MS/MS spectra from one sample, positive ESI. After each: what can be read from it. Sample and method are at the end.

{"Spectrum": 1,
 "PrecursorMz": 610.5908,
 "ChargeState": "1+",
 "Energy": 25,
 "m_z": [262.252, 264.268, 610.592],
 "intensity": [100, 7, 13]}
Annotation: Best ion formula, uncertain: C42H76NO+. (p = 0.60). Retention 787 s.
Peaks:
610.592 precursor
264.268 C18H34N+
262.252 C18H32N+

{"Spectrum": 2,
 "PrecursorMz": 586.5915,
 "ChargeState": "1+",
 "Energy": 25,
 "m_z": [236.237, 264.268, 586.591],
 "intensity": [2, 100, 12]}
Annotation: Ion C40H76NO+, likely [M+H-2H2O]+ of C40H79NO3; structure open. Class: Sphingolipids. (p = 0.86). Retention 788 s.
Peaks:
586.591 precursor
264.268 C18H34N+

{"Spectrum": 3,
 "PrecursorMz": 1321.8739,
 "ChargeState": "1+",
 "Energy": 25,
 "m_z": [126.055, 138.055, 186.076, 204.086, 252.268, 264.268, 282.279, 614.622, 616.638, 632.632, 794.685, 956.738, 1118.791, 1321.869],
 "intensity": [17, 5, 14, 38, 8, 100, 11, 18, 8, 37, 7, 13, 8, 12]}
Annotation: Tentatively GA1 d18:1/24:0, CCCCCCCCCCCCCC=CC(O)C(COC1OC(CO)C(OC2OC(CO)C(OC3OC(CO)C(O)C(OC4OC(CO)C(O)C(O)C4O)C3NC(C)=O)C(O)C2O)C(O)C1O)NC(=O)CCCCCCCCCCCCCCCCCCCCCCC or a related isomer (C68H126N2O23, [M+H-H2O]+). (p = 0.51). Retention 788 s.
Peaks:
1321.869 precursor
282.279 C18H36NO+
264.268 C18H34N+
252.268 C17H34N+
204.086 C8H14NO5+
186.076 C8H12NO4+
138.055 C7H8NO2+
126.055 C6H8NO2+

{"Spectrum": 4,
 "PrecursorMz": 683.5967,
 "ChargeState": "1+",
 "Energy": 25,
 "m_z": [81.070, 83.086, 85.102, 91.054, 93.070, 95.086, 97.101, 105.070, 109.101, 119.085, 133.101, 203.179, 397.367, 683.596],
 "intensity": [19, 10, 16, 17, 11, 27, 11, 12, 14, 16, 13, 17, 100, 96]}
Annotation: Fragments with one fitting formula: 133.101 C10H13+, 119.085 C9H11+, 109.101 C8H13+, 105.070 C8H9+, 97.101 C7H13+, 95.086 C7H11+, 93.070 C7H9+, 91.054 C7H7+, 85.102 C6H13+, 83.086 C6H11+, 81.070 C6H9+. Retention 789 s.

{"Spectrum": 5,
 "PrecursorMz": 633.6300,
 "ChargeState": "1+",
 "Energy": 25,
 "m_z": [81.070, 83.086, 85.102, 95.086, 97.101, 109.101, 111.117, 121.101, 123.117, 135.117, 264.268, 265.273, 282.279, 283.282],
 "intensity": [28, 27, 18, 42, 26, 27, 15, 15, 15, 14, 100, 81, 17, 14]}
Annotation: Fragments with one fitting formula: 135.117 C10H15+, 123.117 C9H15+, 121.101 C9H13+, 111.117 C8H15+, 109.101 C8H13+, 97.101 C7H13+, 95.086 C7H11+, 85.102 C6H13+, 83.086 C6H11+, 81.070 C6H9+. The spectrum may be mixed. Retention 789 s.

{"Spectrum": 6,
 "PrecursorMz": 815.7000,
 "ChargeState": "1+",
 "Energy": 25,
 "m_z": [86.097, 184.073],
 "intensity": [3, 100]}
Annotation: Ion C47H96N2O6P+, likely [M+H]+ of C47H95N2O6P; structure open. (p = 0.88). Retention 790 s.
Peaks:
184.073 C5H15NO4P+

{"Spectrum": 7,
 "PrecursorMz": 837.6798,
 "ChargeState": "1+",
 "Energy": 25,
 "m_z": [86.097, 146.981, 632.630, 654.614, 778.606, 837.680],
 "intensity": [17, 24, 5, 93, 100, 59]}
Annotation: Composition C47H95N2NaO6P+; not identified further. Retention 790 s.

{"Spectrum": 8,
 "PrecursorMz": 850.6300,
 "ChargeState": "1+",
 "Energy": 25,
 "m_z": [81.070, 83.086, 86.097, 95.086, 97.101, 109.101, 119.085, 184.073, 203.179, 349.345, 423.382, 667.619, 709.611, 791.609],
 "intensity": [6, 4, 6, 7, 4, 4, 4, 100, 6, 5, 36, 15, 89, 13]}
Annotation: Composition C49H89NO8P+; not identified further. Retention 790 s.

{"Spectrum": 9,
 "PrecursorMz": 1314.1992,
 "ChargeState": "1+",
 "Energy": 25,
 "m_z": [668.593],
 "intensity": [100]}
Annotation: Composition C84H158N2NaO6+; not identified further. This ion alone may not settle the call. Some main peaks are unassigned, so the spectrum may be mixed. Retention 790 s.

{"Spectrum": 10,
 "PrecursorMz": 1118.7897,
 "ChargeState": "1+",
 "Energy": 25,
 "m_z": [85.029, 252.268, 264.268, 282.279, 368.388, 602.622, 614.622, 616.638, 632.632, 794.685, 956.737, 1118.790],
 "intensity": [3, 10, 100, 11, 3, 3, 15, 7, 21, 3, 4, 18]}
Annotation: Tentatively CCCCCCCCCCCCCC=CC(O)C(COC1OC(CO)C(OC2OC(CO)C(OC3OC(CO)C(O)C(O)C3O)C(O)C2O)C(O)C1O)NC(=O)CCCCCCCCCCCCCCCCCCCCCCC or a related isomer (C60H113NO18, [M+H-H2O]+). Class: Sphingolipids. (p = 0.53). Retention 790 s.
Peaks:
1118.790 precursor
632.632 C42H82NO2+
616.638 C42H82NO+
282.279 C18H36NO+
264.268 C18H34N+
252.268 C17H34N+
Possible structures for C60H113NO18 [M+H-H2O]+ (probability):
CCCCCCCCCCCCCC=CC(O)C(COC1OC(CO)C(OC2OC(CO)C(OC3OC(CO)C(O)C(O)C3O)C(O)C2O)C(O)C1O)NC(=O)CCCCCCCCCCCCCCCCCCCCCCC, p=0.25
CCCCCCCCCCCCCC=CC(O)C(COC1OC(CO)C(O)C(OC2OC(CO)C(O)C(O)C2O)C1OC1OC(CO)C(O)C(O)C1O)NC(=O)CCCCCCCCCCCCCCCCCCCCCCC, p=0.07
CCCCCCCCCCCCCC=CC(O)C(COC1OC(COC2OC(CO)C(OC3OC(CO)C(O)C(O)C3O)C(O)C2O)C(O)C(O)C1O)NC(=O)CCCCCCCCCCCCCCCCCCCCCCC, p=0.06
iGb3Cer d18:1/24:0, CCCCCCCCCCCCCC=CC(O)C(COC1OC(CO)C(OC2OC(CO)C(O)C(OC3OC(CO)C(O)C(O)C3O)C2O)C(O)C1O)NC(=O)CCCCCCCCCCCCCCCCCCCCCCC, p=0.06
other, p=0.56

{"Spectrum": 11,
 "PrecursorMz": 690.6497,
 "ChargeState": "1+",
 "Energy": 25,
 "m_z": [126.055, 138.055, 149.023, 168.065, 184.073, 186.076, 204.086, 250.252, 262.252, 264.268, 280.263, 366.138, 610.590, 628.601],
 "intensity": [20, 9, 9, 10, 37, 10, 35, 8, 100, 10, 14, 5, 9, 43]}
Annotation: Fragments with one fitting formula: 149.023 C8H5O3+, 138.055 C7H8NO2+, 126.055 C6H8NO2+. Retention 790 s.

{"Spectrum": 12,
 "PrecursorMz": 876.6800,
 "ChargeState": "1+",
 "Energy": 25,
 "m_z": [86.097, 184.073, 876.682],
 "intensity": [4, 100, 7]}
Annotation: Likely the lipid PC O-44:6 (C52H94NO7P, [M+H]+). (p = 0.88). Retention 790 s.
Peaks:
876.682 precursor
184.073 C5H15NO4P+

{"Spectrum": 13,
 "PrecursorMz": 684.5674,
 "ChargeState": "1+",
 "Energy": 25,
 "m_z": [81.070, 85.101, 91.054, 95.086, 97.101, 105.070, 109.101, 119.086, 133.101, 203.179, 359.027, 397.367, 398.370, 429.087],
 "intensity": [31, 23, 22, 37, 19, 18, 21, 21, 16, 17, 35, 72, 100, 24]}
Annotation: Best ion formula, uncertain: C42H79KNO3+. This ion alone may not settle the call. (p = 0.79). Retention 791 s.
Peaks:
397.367 C25H49O3+
203.179 C15H23+
133.101 C10H13+
119.086 C9H11+
109.101 C8H13+
105.070 C8H9+
97.101 C7H13+
95.086 C7H11+
91.054 C7H7+
85.101 C6H13+
81.070 C6H9+

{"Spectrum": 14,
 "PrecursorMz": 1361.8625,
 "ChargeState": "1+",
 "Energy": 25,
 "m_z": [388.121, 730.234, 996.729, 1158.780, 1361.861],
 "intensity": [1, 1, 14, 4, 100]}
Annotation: Ion C68H126N2NaO23+, likely [M+Na]+ of C68H126N2O23; structure open. (p = 0.86). Retention 791 s.
Peaks:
1361.861 precursor
388.121 C14H23NNaO10+
Possible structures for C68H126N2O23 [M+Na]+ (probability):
iGb4Cer d18:1/24:0, CCCCCCCCCCCCCC=CC(O)C(COC1OC(CO)C(OC2OC(CO)C(O)C(OC3OC(CO)C(O)C(OC4OC(CO)C(O)C(O)C4NC(C)=O)C3O)C2O)C(O)C1O)NC(=O)CCCCCCCCCCCCCCCCCCCCCCC, p=0.05
Gb4Cer d18:1/24:0, CCCCCCCCCCCCCC=CC(O)C(COC1OC(CO)C(OC2OC(CO)C(OC3OC(CO)C(O)C(OC4OC(CO)C(O)C(O)C4NC(C)=O)C3O)C(O)C2O)C(O)C1O)NC(=O)CCCCCCCCCCCCCCCCCCCCCCC, p=0.05
other, p=0.90

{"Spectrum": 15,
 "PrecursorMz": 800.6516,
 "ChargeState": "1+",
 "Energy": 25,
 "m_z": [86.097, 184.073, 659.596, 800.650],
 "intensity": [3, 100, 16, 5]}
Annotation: Likely the lipid PC O-38:2 (C46H90NO7P, [M+H]+). (p = 0.86). Retention 791 s.
Peaks:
800.650 precursor
659.596 C43H79O4+
184.073 C5H15NO4P+

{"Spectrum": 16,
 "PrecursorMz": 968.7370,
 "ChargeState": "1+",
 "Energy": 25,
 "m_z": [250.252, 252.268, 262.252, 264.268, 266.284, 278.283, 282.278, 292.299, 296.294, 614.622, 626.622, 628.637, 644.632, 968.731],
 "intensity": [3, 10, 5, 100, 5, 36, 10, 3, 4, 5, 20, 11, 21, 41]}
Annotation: Tentatively the lipid Hex2Cer 43:2;O2 (C55H103NO13, [M+H-H2O]+). This ion alone may not settle the call. (p = 0.52). Retention 792 s.
Peaks:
968.731 precursor
644.632 C43H82NO2+
614.622 C42H80NO+
282.278 C18H36NO+
278.283 C19H36N+
266.284 C18H36N+
264.268 C18H34N+
262.252 C18H32N+
252.268 C17H34N+

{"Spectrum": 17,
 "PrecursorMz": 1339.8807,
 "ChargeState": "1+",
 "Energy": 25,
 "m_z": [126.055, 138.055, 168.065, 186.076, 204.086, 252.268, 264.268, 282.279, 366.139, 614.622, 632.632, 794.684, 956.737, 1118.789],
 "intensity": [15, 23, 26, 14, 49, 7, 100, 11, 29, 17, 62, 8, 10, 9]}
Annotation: Ion C68H127N2O23+, likely [M+H]+ of C68H126N2O23; structure open. Class: Sphingolipids. (p = 0.97). Retention 792 s.
Peaks:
366.139 C14H24NO10+
282.279 C18H36NO+
264.268 C18H34N+
252.268 C17H34N+
204.086 C8H14NO5+
186.076 C8H12NO4+
168.065 C8H10NO3+
138.055 C7H8NO2+
126.055 C6H8NO2+
Possible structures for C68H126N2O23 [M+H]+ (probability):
Gb4Cer d18:1/24:0, CCCCCCCCCCCCCC=CC(O)C(COC1OC(CO)C(OC2OC(CO)C(OC3OC(CO)C(O)C(OC4OC(CO)C(O)C(O)C4NC(C)=O)C3O)C(O)C2O)C(O)C1O)NC(=O)CCCCCCCCCCCCCCCCCCCCCCC, p=0.07
iGb4Cer d18:1/24:0, CCCCCCCCCCCCCC=CC(O)C(COC1OC(CO)C(OC2OC(CO)C(O)C(OC3OC(CO)C(O)C(OC4OC(CO)C(O)C(O)C4NC(C)=O)C3O)C2O)C(O)C1O)NC(=O)CCCCCCCCCCCCCCCCCCCCCCC, p=0.05
other, p=0.88

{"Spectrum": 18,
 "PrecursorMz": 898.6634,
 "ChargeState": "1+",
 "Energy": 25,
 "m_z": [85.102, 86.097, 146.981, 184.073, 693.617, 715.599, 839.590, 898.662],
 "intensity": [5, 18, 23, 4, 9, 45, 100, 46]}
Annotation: Best ion formula, uncertain: C52H94NNaO7P+. Retention 792 s.

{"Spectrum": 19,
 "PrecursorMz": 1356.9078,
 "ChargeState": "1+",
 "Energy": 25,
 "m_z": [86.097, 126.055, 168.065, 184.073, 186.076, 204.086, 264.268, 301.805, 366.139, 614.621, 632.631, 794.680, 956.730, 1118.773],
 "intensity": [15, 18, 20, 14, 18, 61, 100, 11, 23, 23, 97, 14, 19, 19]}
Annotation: Tentatively CCCCCCCCCCCCCC=CC(O)C(COC1OC(CO)C(OC2OC(CO)C(O)C(OC3OC(CO)C(OC4OC(CO)C(O)C(O)C4O)C(O)C3NC(C)=O)C2O)C(O)C1O)NC(=O)CCCCCCCCCCCCCCCCCCCCCCC or a related isomer (C68H126N2O23, [M+NH4]+). (p = 0.51). Retention 793 s.
Peaks:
1118.773 C60H110O18+•
956.730 C53H100N2O12+•
366.139 C14H24NO10+
264.268 C18H34N+
204.086 C8H14NO5+
186.076 C8H12NO4+
184.073 C9H12O4+•
168.065 C8H10NO3+
126.055 C6H8NO2+
86.097 C5H12N+

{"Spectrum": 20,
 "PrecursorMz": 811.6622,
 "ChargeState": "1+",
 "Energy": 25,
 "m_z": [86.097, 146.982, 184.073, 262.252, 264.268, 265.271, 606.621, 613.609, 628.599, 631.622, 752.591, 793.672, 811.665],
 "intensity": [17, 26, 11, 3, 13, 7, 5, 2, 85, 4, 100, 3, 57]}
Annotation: Likely the lipid SM 40:0;O2 (C45H93N2O6P, [M+Na]+). (p = 0.75). Retention 794 s.
Peaks:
811.665 precursor
752.591 C42H84NNaO6P+ loss of C3H9N
628.599 C40H79NNaO2+
264.268 C18H34N+
146.982 C2H5NaO4P+
86.097 C5H12N+

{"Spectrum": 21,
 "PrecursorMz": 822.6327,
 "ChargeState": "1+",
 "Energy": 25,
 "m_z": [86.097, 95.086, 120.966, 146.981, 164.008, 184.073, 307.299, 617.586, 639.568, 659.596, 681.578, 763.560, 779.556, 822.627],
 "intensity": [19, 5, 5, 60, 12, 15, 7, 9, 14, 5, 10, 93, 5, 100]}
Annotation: Fragments with one fitting formula: 95.086 C7H11+, 86.097 C5H12N+. Retention 796 s.

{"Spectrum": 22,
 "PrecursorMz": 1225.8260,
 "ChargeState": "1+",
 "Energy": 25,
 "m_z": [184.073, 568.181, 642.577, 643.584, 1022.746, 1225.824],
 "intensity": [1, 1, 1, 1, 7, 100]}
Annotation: Tentatively CCCCCCCCC=CCCCCCCCCCCCCCCCC(=O)NC(COC1OC(CO)C(OC2OC(CO)C(O)C(OC3OC(CO)C(O)C(O)C3NC(C)=O)C2O)C(O)C1O)C(O)C=CCCCCCCCCCCCCC or a related isomer (C64H118N2O18, [M+Na]+). (p = 0.51). Retention 796 s.
Peaks:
1225.824 precursor
184.073 C10H11NNaO+

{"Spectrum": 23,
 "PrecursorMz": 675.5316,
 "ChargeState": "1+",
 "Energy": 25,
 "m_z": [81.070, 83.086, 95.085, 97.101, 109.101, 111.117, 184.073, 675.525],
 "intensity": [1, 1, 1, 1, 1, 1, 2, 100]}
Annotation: Ranked ion formulas (unconfirmed): C38H76O7P+ 0.63. If right, neutral C38H75O7P, [M+H]+. Assuming C38H76O7P+: peaks explained: 111.117 C8H15+, 109.101 C8H13+, 97.101 C7H13+, 95.085 C7H11+, 83.086 C6H11+, 81.070 C6H9+. Retention 796 s.

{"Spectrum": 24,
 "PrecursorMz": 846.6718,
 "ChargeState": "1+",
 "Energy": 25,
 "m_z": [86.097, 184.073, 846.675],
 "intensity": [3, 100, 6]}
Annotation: Best ion formula, uncertain: C49H94NNaO6P+. This ion alone may not settle the call. (p = 0.83). Retention 797 s.

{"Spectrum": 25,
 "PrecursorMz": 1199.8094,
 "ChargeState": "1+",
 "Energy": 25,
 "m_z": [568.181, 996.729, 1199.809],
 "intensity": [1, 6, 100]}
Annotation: Tentatively CCCCCCCCCCCCCC=CC(O)C(COC1OC(CO)C(OC2OC(CO)C(O)C(OC3OC(CO)C(O)C(O)C3NC(C)=O)C2O)C(O)C1O)NC(=O)CCCCCCCCCCCCCCCCCCCCCCC or a related isomer (C62H116N2O18, [M+Na]+). (p = 0.51). Retention 797 s.
Peaks:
1199.809 precursor
996.729 C60H100O11+•

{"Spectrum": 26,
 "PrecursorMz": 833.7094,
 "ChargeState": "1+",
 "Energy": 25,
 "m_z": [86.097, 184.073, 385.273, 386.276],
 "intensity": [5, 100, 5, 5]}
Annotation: Likely the lipid SM 42:0;O3 (C47H97N2O7P, [M+H]+). (p = 0.86) The spectrum may be mixed. Retention 799 s.
Peaks:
184.073 C5H15NO4P+
86.097 C5H12N+

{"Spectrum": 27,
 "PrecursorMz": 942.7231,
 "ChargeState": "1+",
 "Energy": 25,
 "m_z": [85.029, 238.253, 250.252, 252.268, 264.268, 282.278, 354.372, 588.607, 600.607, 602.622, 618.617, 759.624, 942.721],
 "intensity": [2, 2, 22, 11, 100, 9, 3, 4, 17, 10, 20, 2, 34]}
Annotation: Likely the lipid Hex2Cer 41:1;O2 (C53H101NO13, [M+H-H2O]+). (p = 0.72). Retention 799 s.
Peaks:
942.721 precursor
618.617 C41H80NO2+
602.622 C41H80NO+
600.607 C41H78NO+
282.278 C18H36NO+
264.268 C18H34N+
252.268 C17H34N+
250.252 C17H32N+

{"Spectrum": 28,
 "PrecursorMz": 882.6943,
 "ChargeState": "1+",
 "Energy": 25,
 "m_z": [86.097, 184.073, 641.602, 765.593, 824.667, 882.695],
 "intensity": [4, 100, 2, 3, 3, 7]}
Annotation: Best ion formula, uncertain: C51H97NO8P+. Class: Glycerophospholipids. (p = 0.84). Retention 799 s.
Peaks:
882.695 precursor
184.073 C5H15NO4P+
86.097 C5H12N+

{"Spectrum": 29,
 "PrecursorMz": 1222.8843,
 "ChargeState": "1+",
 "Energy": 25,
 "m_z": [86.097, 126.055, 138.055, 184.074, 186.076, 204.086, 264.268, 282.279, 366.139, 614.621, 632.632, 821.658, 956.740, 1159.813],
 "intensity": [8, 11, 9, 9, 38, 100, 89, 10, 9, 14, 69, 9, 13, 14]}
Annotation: Tentatively CCCCCCCCCCCCCC=CC(O)C(COC1OC(CO)C(OC2OC(CO)C(O)C(OC3OC(CO)C(O)C(O)C3NC(C)=O)C2O)C(O)C1O)NC(=O)CCCCCCCCCCCCCCCCCCCCCCCCC or a related isomer (C64H120N2O18, [M+NH4]+). (p = 0.51). Retention 800 s.
Peaks:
956.740 C54H102NO12+
366.139 C14H24NO10+
282.279 C18H36NO+
264.268 C18H34N+
204.086 C8H14NO5+
186.076 C8H12NO4+
138.055 C7H8NO2+
126.055 C6H8NO2+
86.097 C5H12N+

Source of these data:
Species: Homo sapiens
Instrument: ABI Sciex 6600 TripleTOF
Strain: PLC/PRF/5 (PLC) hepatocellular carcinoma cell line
Genotype: wild type
Material: Cultured cells
Sample metadata: chromatography: HILIC; ACQUITY UPLC BEH Amide (100 x 2.1mm,1.7um)
Dataset: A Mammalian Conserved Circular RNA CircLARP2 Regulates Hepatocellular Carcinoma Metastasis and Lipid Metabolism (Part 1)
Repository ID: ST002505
